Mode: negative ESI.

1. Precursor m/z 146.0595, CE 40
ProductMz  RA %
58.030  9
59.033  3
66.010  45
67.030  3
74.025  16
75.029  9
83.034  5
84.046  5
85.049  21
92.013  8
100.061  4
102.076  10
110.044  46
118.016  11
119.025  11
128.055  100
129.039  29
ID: Low-mass fragments fit 58.030 C2H4NO-. The spectrum may be mixed. RT = 4.4 min

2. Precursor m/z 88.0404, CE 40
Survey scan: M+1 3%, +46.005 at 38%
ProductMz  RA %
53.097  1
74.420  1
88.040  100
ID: Ion formula C3H6NO2-; adduct and structure open. This scan alone may not settle the call. RT = 4.4 min

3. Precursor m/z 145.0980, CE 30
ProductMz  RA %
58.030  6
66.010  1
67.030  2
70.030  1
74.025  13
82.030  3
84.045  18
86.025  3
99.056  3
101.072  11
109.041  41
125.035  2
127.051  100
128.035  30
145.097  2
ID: Ion formula C6H13N2O2-; adduct and structure open. Much of the strong signal is not assigned to this ion. The spectrum may be mixed. RT = 4.4 min

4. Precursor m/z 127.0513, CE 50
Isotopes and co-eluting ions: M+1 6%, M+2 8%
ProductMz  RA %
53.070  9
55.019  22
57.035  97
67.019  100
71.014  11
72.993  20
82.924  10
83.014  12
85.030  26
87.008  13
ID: C5H7N2O2-; most likely C5H8N2O2 as [M-H]-. No structure assigned. RT = 4.4 min.
Fragment ions: 55.019 = C3H3O- (C2H4N2O lost); 57.035 = C3H5O- (C2H2N2O lost); 67.019 = C4H3O- (CH4N2O lost); 71.014 = C3H3O2- (C2H4N2 lost); 83.014 = C4H3O2- (CH4N2 lost); 85.030 = C4H5O2- (CH2N2 lost)

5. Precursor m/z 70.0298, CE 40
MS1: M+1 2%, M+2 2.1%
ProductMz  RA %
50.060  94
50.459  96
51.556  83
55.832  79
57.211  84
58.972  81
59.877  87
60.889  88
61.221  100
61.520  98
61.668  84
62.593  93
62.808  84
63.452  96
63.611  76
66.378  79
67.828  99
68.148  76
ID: Best ion formula, uncertain: C3H4NO-. Much of the strong signal is not assigned to this ion. RT = 4.5 min

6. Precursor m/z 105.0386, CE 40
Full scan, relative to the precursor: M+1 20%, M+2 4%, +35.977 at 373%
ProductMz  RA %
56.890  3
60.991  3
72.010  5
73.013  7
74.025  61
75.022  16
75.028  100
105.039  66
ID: Ion formula C3H6NO3-; adduct and structure open. The selected precursor is its M+1 isotope peak. RT = 4.5 min

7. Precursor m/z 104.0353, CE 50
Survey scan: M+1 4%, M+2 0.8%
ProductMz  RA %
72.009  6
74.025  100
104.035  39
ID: Best structure, with high confidence: SERINE, NC(CO)C(=O)O (C3H7NO3, [M-H]-). Likely class: Carboxylic acids and derivatives. RT = 4.5 min.
Structure candidates for C3H7NO3 [M-H]-, most likely first: SERINE, NC(CO)C(=O)O, p=0.91; not listed, p=0.09
Fragment ions: 72.009 = C2H2NO2- (CH4O lost); 74.025 = C2H4NO2- glycinate; 104.035 = precursor

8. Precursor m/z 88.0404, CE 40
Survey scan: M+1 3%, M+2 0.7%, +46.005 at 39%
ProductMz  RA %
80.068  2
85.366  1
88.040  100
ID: Best ion formula, uncertain: C3H6NO2-. Possibly formed in the source. RT = 4.5 min

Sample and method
Mass spectrometer: Thermo Orbitrap Exploris 120
Run details: run type: pooled QC; material: Colon; chromatography: HILIC; Premier ZHILIC column (2.1 × 100 mm, 1.7 μm)
Data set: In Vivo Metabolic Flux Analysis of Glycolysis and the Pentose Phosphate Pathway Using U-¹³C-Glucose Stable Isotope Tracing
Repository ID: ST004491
